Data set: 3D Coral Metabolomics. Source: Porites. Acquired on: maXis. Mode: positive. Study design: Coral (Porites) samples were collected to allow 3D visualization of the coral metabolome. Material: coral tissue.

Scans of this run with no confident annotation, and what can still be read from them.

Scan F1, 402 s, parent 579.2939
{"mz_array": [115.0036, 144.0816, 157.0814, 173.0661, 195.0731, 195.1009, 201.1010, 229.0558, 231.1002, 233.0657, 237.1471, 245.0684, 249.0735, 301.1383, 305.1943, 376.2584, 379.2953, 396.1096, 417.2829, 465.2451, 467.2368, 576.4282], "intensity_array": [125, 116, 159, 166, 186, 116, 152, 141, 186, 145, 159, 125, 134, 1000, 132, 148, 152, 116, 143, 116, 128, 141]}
Tentative composition C32H44NaO8+. This scan alone may not settle the call.

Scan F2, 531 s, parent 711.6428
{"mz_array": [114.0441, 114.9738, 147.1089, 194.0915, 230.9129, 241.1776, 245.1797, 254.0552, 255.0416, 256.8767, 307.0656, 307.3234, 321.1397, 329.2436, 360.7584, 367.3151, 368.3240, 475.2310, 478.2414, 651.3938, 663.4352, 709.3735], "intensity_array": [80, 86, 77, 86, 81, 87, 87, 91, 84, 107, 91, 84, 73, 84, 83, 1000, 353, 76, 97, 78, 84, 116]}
Tentative composition C42H88NaO6+. This scan alone may not settle the call.

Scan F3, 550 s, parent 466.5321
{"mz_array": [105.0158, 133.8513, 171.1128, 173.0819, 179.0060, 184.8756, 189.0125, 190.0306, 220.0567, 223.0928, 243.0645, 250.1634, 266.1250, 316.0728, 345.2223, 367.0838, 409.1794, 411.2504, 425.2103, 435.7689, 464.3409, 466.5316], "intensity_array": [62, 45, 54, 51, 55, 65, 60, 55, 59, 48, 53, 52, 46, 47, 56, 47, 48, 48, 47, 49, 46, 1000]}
Tentative composition C32H68N+. This scan alone may not settle the call.

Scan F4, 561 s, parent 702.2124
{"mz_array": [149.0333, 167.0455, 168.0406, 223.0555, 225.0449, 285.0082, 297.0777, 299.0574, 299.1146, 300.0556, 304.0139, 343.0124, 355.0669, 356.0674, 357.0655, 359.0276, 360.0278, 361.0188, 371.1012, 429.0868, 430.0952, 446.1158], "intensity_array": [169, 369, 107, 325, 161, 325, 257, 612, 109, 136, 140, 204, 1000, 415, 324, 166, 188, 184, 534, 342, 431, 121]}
Reads as siloxane background ion. This scan alone may not settle the call. (p = 0.93)

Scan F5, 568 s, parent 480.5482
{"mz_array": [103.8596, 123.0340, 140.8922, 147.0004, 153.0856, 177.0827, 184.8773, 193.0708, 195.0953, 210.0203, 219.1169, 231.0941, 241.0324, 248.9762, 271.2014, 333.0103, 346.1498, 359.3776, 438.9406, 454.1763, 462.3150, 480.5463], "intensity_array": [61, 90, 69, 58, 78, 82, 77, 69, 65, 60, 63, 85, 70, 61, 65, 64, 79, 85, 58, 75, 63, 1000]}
Tentative composition C33H70N+. This scan alone may not settle the call.

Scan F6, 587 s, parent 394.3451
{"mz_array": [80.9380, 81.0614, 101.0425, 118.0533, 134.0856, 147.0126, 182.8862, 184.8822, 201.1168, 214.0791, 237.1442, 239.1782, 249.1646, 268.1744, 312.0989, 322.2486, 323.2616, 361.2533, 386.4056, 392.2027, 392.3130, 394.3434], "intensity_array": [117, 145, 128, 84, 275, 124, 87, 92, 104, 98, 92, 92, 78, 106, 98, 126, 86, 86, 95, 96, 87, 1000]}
Tentative composition C28H44N+. This scan alone may not settle the call. Some main peaks are unassigned, so the spectrum may be mixed.

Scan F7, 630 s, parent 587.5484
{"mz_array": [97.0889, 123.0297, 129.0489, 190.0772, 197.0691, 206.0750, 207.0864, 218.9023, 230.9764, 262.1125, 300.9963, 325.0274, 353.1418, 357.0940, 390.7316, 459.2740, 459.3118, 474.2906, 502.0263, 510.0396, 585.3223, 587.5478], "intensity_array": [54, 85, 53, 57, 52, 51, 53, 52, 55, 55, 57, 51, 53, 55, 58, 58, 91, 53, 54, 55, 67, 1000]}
The ion is C36H72N2NaO2+. Another ion of the same compound would help confirm this.

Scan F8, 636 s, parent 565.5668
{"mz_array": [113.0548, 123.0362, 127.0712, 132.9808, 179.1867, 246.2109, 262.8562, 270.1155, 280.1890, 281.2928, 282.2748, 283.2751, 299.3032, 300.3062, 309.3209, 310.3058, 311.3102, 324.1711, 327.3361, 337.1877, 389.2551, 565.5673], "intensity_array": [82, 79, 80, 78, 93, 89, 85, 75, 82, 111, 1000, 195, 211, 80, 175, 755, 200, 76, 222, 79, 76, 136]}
C36H73N2O2+; most likely C36H72N2O2 as [M+H]+. No structure assigned. Some main peaks are unassigned, so the spectrum may be mixed.

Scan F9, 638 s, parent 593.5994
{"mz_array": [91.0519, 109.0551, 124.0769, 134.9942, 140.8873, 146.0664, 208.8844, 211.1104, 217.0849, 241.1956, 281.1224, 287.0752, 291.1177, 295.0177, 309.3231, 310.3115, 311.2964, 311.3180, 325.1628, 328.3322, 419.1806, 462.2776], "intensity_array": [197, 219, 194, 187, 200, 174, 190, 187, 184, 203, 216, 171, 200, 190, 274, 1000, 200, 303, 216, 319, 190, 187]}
Tentative composition C38H77N2O2+. This scan alone may not settle the call. Some main peaks are unassigned, so the spectrum may be mixed.

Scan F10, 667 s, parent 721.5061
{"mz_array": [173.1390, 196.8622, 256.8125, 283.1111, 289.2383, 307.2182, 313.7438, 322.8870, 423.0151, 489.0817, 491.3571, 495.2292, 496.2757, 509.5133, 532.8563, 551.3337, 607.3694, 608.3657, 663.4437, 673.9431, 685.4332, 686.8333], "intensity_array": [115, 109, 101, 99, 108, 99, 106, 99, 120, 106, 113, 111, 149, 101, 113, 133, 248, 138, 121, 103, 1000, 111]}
Tentative composition C44H70N2O4P+. Another ion of the same compound would help confirm this. Some main peaks are unassigned, so the spectrum may be mixed.

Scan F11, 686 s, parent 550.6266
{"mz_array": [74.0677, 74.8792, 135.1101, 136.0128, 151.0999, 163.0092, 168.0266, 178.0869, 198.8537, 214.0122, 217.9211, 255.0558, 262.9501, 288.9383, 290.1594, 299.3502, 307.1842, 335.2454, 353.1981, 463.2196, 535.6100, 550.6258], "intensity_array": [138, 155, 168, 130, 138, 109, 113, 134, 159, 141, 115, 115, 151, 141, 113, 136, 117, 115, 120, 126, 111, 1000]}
Tentative composition C38H80N+. This scan alone may not settle the call. Some main peaks are unassigned, so the spectrum may be mixed.

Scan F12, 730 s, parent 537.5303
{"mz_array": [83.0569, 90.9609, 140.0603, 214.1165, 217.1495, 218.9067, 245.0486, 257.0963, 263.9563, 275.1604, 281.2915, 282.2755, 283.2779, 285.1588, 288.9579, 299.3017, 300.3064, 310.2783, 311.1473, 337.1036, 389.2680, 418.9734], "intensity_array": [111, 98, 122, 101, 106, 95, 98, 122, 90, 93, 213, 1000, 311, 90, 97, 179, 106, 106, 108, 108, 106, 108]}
Tentative composition C34H69N2O2+. This scan alone may not settle the call. Some main peaks are unassigned, so the spectrum may be mixed.

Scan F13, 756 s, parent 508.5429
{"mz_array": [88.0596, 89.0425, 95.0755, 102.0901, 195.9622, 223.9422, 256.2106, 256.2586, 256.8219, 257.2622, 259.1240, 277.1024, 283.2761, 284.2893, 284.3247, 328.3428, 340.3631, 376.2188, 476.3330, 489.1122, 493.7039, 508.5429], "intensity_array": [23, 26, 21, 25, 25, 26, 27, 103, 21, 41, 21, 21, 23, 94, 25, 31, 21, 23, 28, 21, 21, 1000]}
Tentative composition C34H70NO+. This scan alone may not settle the call.
